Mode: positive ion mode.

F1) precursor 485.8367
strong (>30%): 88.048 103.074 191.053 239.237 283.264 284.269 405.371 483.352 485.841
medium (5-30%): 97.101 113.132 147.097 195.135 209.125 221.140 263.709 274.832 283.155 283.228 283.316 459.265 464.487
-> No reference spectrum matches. No confident formula. Fragments with one fitting formula: 113.132 C8H17+, 97.101 C7H13+. Retention 7.8 min.

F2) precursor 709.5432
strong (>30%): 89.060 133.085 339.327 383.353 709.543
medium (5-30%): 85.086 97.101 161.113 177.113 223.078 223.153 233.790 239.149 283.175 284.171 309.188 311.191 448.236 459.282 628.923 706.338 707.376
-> Assigned ions: 459.282 C20H43O11+, 383.353 C24H47O3+, 339.327 C22H43O2+, 283.175 C12H27O7+, 239.149 C10H23O6+, 97.101 C7H13+. Best ion formula, uncertain: C38H77O11+. Retention 8.0 min.
Candidates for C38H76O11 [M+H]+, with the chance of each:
  0.45 CCCCCCCCC=CCCCCCCCCOCCOCCOCCOCCOCCOCCOCCOCCOCCOCCO
  0.55 not listed

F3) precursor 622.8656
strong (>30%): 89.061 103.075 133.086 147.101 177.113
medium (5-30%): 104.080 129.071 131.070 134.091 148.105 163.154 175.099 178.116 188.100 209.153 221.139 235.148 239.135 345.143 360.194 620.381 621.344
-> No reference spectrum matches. No confident formula. Fragments with one fitting formula: 163.154 C6H19N4O+, 89.061 C4H9O2+. Possible markers: 89.061 (polyethylene glycol unit). Retention 3.8 min.

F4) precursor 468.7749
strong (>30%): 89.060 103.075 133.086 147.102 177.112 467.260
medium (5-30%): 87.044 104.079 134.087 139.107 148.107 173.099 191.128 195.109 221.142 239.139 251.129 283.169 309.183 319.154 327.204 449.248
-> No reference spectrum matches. No confident formula. Fragments with one fitting formula: 89.060 C4H9O2+, 87.044 C4H7O2+. Possible markers: 89.060 (polyethylene glycol unit). Retention 3.6 min.

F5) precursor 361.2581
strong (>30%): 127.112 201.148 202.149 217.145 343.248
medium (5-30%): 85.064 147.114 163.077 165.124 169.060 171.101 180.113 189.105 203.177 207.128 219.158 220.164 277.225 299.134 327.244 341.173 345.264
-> Assigned ions: 343.248 C19H35O5+, 219.158 C11H23O4+, 217.145 C11H21O4+, 201.148 C11H21O3+, 171.101 C9H15O3+, 127.112 C8H15O+. Best ion formula, uncertain: C19H37O6+. Much of the strong signal is not assigned to this ion. Retention 5.3 min.

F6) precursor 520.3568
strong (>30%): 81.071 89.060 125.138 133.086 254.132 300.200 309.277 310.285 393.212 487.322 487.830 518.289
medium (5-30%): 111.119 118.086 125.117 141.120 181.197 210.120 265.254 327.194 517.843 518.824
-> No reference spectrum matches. No confident formula. Fragments with one fitting formula: 118.086 C5H12NO2+, 89.060 C4H9O2+, 81.071 C6H9+. Possible markers: 89.060 (polyethylene glycol unit). Retention 7.8 min.

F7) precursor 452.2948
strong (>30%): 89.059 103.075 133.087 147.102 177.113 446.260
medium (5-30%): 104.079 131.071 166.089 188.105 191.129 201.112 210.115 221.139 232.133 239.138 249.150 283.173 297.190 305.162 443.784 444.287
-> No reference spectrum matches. No confident formula. Fragments with one fitting formula: 89.059 C4H9O2+. Possible markers: 89.059 (polyethylene glycol unit). Retention 3.5 min.

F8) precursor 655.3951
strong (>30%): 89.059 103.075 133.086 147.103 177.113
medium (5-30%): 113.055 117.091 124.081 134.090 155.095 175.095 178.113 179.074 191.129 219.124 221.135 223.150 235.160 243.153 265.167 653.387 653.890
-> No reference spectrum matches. No confident formula. Fragments with one fitting formula: 89.059 C4H9O2+. Possible markers: 89.059 (polyethylene glycol unit). Retention 3.9 min.

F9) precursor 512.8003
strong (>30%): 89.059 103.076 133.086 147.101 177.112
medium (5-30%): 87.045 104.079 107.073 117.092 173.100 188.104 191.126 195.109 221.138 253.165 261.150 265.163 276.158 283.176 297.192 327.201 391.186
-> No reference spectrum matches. No confident formula. Fragments with one fitting formula: 89.059 C4H9O2+, 87.045 C4H7O2+. Possible markers: 89.059 (polyethylene glycol unit). Retention 3.7 min.

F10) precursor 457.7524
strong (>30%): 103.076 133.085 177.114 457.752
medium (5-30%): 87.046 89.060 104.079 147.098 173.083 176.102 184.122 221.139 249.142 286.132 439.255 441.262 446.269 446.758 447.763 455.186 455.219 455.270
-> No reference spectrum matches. No confident formula. Fragments with one fitting formula: 89.060 C4H9O2+, 87.046 C4H7O2+. Possible markers: 89.060 (polyethylene glycol unit). Retention 3.6 min.

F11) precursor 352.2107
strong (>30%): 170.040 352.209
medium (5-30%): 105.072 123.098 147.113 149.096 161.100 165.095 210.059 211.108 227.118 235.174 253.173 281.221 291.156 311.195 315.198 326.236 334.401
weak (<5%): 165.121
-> Ion formula C17H31NNaO5+; adduct and structure open. This ion alone may not settle the call. Retention 5.2 min.

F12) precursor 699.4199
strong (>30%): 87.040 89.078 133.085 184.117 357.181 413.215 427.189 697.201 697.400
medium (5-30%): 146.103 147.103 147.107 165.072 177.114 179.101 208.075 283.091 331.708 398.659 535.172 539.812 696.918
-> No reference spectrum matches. No confident formula. Retention 3.9 min.

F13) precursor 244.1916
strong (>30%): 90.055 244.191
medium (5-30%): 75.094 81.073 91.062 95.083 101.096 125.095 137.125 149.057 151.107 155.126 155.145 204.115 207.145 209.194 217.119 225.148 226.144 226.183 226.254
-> Assigned ions: 226.183 C13H24NO2+, 125.095 C8H13O+, 101.096 C6H13O+, 90.055 C3H8NO2+. Ion C13H26NO3+, likely [M+H]+ of C13H25NO3; structure open. Retention 5.0 min.

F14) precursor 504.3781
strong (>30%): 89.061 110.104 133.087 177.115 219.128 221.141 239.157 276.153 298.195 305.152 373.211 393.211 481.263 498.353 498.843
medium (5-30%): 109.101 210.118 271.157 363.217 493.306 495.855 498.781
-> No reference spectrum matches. No confident formula. Fragments with one fitting formula: 89.061 C4H9O2+. Possible markers: 89.061 (polyethylene glycol unit). Retention 7.8 min.

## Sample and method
Source: Homo sapiens
Acquired on: maXis
Sample: material: skin swab, chest; clinical group: healthy; time: Week 9; method: reverse phase C18, positive ESI, Maxis Impact II
Data set: Lululemon clothes study
